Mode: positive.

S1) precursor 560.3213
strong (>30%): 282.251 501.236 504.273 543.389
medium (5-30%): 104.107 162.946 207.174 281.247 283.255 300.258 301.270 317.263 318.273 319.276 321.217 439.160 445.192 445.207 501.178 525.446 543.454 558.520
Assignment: By mass alone: 104.107 C5H14NO+. Commonly read as 104.107 (choline), though other structures fit. Eluted at 1.9 min.

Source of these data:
Sample origin: Homo sapiens
Sample metadata: treatment: electroconvulsive therapy; time: baseline before first ECT; clinical group: treatment-resistant depression; method: QTOF positive mode; material: blood plasma
Study: Metabolomics Workbench ST000775 - GNPS - Michigan Biomarkers for Refractory Depression (Bluebird) metabolomics pilot study
Keywords: Metabolomics Workbench, ST000775, MS analysis
